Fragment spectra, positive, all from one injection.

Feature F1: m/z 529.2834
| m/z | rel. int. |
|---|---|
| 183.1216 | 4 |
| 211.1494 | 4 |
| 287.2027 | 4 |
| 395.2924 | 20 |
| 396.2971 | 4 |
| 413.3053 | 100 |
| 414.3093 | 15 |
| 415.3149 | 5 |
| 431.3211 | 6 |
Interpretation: Ion formula C27H45O8S+; adduct and structure open. Likely class: Steroids and steroid derivatives. A better scan would help confirm this. Elutes at 5.8 min.
Assigned peaks: 413.3053: C24H45O3S+ | 287.2027: C16H31O2S+

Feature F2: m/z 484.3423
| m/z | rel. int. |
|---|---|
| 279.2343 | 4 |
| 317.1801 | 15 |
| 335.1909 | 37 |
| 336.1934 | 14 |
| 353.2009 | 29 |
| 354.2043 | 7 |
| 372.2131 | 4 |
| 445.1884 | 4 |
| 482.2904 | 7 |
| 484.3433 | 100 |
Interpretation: No confident formula. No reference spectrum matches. Elutes at 5.8 min.

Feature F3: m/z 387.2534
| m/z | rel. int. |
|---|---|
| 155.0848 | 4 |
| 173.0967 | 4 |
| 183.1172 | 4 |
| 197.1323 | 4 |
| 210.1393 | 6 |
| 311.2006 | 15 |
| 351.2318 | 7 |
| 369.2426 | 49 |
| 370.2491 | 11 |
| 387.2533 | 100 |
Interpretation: Ion formula C24H35O4+; adduct and structure open. Elutes at 5.9 min.

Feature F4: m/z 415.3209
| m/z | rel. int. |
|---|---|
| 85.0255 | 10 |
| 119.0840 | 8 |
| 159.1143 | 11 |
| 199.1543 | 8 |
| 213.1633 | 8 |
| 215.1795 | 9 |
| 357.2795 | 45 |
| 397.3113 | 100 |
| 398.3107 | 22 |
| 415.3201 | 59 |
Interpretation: Ion formula C27H43O3+; adduct and structure open. A better scan would help confirm this. Elutes at 5.9 min.

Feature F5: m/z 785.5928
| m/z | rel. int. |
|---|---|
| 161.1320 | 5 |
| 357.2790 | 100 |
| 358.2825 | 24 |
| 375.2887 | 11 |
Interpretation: Ion formula C48H81O8+; adduct and structure open. Elutes at 5.9 min.

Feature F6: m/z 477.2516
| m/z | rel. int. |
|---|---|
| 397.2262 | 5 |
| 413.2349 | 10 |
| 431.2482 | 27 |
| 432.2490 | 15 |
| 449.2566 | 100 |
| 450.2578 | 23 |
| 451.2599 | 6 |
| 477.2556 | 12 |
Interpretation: Precursor loses CH2O2 + H2O to 413.2349. Candidate ion formulas, none certain: C32H33N2O2+ (47% of fragment height). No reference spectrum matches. Elutes at 5.9 min.

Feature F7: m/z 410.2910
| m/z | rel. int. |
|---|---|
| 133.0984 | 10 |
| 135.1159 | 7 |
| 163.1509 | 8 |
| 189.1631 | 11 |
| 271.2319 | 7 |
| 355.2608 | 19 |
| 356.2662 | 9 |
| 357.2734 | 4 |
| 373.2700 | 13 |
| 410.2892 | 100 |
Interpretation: Tentative composition C23H40NO5+. Elutes at 6.0 min.

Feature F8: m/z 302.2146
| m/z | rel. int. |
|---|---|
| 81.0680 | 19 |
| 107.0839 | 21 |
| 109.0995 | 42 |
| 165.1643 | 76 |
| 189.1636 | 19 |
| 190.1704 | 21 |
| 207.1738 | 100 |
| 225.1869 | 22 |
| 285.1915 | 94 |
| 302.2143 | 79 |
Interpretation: Tentative composition C16H32NO2S+. A better scan would help confirm this. Elutes at 6.0 min.

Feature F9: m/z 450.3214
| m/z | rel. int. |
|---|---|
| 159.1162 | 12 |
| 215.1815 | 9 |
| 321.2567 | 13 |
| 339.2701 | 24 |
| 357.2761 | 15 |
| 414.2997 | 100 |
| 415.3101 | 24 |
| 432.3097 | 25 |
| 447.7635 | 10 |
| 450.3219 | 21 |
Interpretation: Likely glycodeoxycholic acid, CC(CCC(=O)NCC(=O)O)C1CCC2C3CCC4CC(O)CCC4(C)C3CC(O)C12C or a close isomer (C26H43NO5, [M+H]+). Likely class: Steroids and steroid derivatives. Elutes at 6.0 min.
Possible structures for C26H43NO5 [M+H]+ (probability): glycodeoxycholic acid, CC(CCC(=O)NCC(=O)O)C1CCC2C3CCC4CC(O)CCC4(C)C3CC(O)C12C, p=36% | Glycohyodeoxycholic acid, CC(CCC(=O)NCC(=O)O)C1CCC2C3CC(O)C4CC(O)CCC4(C)C3CCC12C, p=3% | none of these, p=61%
Assigned peaks: 450.3219: precursor | 432.3097: C26H42NO4+ | 414.2997: C26H40NO3+ | 357.2761: C24H37O2+ | 321.2567: C24H33+ | 159.1162: C12H15+

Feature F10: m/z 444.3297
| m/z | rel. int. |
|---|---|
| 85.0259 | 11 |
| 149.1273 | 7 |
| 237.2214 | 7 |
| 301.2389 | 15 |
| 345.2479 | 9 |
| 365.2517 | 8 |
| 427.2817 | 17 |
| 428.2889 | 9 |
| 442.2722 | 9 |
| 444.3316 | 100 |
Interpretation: Low-mass fragments fit 149.1273 C6H17N2O2+. No confident formula. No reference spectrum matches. Elutes at 6.0 min.

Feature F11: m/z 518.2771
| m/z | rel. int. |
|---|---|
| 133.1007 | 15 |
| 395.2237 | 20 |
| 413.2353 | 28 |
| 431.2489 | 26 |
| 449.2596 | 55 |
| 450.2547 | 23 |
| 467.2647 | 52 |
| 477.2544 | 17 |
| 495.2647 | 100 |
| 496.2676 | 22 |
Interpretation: Low-mass fragments fit 133.1007 C10H13+. No confident formula. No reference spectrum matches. Elutes at 6.1 min.

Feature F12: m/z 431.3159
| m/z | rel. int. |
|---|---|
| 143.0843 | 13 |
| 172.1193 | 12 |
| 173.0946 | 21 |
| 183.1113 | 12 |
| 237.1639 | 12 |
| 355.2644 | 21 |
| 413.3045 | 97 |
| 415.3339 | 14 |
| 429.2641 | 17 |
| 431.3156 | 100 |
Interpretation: Ion formula C27H43O4+; adduct and structure open. Elutes at 6.1 min.

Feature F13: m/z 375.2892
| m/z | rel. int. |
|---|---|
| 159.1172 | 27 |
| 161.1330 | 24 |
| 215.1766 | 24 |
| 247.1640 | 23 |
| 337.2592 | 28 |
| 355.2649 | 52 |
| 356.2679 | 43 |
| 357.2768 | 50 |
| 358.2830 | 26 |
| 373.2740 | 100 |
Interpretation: Ion formula C24H39O3+; adduct and structure open. Elutes at 6.1 min.

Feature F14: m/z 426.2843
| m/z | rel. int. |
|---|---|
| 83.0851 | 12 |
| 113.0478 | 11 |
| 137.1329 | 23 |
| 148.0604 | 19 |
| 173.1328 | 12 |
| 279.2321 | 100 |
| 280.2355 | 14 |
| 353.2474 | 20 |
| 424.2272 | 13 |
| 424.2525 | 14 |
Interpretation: Tentative composition C23H40NO6+. A better scan would help confirm this. Elutes at 6.1 min.

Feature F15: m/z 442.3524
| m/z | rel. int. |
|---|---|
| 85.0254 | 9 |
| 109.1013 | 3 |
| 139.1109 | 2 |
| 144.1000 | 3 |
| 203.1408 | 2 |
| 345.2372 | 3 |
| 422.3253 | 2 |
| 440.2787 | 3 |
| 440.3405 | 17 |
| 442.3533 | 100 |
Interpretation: Tentative composition C25H48NO5+. A better scan would help confirm this. Elutes at 6.2 min.

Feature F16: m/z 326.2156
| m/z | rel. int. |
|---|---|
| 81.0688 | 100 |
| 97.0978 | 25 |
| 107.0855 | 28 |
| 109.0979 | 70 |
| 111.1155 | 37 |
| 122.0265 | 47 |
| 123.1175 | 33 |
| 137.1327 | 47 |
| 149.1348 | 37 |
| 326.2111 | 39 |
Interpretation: Tentative composition C18H32NO2S+. Some main peaks are unassigned, so the spectrum may be mixed. Elutes at 6.2 min.

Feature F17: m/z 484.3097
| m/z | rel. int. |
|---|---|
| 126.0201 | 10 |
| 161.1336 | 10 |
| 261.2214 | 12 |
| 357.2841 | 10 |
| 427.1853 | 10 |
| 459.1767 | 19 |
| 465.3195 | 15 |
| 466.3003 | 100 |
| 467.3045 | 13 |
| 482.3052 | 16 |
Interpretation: Ion formula C26H46NO5S+; adduct and structure open. Elutes at 6.2 min.

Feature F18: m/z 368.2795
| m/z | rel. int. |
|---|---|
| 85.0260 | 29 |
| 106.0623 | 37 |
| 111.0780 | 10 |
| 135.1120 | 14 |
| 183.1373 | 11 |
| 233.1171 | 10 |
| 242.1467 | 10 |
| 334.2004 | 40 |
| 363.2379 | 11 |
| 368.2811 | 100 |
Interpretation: Low-mass fragments fit 135.1120 C5H15N2O2+. No confident formula. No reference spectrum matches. Elutes at 6.2 min.

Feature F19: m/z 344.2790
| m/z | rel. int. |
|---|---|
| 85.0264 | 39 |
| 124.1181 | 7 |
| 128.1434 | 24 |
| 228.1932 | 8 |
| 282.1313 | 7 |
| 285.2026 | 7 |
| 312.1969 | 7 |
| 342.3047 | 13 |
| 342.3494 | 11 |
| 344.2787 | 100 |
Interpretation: Tentative composition C19H38NO4+. Elutes at 6.2 min.

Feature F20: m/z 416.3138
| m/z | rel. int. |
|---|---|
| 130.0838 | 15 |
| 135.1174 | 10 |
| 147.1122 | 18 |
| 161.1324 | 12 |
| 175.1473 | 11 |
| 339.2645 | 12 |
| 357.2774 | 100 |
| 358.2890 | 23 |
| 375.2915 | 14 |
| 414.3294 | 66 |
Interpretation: Tentative composition C26H42NO3+. A better scan would help confirm this. Elutes at 6.2 min.

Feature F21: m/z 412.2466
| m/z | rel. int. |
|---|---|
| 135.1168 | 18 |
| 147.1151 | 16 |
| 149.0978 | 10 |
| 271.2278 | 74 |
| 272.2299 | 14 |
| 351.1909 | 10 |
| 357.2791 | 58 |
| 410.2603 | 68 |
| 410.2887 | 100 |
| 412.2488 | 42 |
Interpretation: Tentative composition C18H39NO7P+. Elutes at 6.3 min.

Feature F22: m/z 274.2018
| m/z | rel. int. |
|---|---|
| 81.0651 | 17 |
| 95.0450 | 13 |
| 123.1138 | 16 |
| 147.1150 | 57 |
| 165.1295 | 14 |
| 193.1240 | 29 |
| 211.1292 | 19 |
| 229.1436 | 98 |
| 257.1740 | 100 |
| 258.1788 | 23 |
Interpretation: Tentative composition C14H28NO4+. Elutes at 6.3 min.

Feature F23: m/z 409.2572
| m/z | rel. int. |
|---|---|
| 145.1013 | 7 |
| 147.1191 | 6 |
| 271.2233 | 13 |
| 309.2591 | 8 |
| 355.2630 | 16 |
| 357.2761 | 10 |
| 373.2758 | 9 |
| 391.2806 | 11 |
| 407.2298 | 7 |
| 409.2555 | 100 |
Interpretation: No confident formula. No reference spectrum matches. Elutes at 6.3 min.

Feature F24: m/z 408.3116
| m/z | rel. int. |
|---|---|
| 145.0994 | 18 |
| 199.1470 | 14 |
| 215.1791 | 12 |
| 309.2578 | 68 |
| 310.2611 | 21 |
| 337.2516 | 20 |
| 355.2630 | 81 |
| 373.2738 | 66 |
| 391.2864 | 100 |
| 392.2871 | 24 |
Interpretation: Ion formula C24H42NO4+; adduct and structure open. A better scan would help confirm this. Elutes at 6.4 min.

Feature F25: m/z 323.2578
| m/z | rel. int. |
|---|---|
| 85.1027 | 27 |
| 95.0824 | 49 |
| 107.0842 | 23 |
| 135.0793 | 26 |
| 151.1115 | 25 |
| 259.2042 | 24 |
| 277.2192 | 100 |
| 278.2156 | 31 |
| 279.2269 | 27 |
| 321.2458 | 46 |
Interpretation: Tentative composition C20H35O3+. Some main peaks are unassigned, so the spectrum may be mixed. Elutes at 6.4 min.

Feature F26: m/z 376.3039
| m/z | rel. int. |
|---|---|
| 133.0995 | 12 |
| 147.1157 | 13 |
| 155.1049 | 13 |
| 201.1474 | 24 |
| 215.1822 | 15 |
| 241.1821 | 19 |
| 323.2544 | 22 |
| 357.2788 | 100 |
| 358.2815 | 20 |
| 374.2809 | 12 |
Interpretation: Tentative composition C20H42NO5+. A better scan would help confirm this. Some main peaks are unassigned, so the spectrum may be mixed. Elutes at 6.5 min.

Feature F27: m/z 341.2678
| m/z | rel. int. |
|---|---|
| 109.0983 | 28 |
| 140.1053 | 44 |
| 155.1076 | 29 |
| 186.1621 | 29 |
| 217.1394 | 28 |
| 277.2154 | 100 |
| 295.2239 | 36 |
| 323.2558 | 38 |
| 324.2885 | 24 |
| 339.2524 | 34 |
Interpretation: Tentative composition C20H37O4+. Some main peaks are unassigned, so the spectrum may be mixed. Elutes at 6.5 min.

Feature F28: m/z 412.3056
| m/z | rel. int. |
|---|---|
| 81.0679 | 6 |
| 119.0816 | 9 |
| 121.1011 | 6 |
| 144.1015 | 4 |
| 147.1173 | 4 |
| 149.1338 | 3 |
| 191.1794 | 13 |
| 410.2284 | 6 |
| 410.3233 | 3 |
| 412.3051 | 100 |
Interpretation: Tentative composition C23H42NO5+. Elutes at 6.5 min.

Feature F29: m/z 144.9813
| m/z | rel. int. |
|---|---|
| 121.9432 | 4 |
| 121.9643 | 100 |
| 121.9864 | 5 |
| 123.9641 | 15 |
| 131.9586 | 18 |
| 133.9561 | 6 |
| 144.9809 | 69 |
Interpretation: Reads as inorganic or metal-containing ion. Elutes at 6.5 min.

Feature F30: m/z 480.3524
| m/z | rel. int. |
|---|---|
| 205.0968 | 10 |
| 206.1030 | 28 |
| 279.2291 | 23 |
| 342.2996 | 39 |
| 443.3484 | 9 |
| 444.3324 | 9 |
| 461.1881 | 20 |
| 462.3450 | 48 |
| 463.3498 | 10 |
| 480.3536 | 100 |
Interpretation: Tentative composition C24H50NO8+. A better scan would help confirm this. Elutes at 6.5 min.

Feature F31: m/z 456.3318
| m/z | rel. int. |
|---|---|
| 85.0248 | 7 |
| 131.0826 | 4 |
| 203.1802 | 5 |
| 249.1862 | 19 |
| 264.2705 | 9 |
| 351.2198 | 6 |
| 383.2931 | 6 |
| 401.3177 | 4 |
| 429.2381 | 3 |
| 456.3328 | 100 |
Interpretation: No confident formula. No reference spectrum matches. Elutes at 6.6 min.

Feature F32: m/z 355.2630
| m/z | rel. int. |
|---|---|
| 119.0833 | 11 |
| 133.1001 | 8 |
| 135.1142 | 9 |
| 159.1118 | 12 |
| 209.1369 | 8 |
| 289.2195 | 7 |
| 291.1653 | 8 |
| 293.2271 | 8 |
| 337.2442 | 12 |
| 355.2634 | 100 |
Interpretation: Tentative composition C24H35O2+. Elutes at 6.6 min.

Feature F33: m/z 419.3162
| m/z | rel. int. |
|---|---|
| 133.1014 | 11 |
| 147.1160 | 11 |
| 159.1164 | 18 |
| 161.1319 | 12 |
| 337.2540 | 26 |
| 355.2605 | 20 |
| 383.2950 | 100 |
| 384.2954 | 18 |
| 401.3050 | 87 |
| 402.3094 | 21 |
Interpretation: Ion formula C26H43O4+; adduct and structure open. A better scan would help confirm this. Elutes at 6.6 min.

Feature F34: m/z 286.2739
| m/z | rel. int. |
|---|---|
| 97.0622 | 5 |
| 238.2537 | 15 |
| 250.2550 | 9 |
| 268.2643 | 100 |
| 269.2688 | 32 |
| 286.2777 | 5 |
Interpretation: Ion formula C17H36NO2+; adduct and structure open. A better scan would help confirm this. Elutes at 6.6 min.

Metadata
Organism: Mus musculus
Mass spectrometer: maXis
Preparation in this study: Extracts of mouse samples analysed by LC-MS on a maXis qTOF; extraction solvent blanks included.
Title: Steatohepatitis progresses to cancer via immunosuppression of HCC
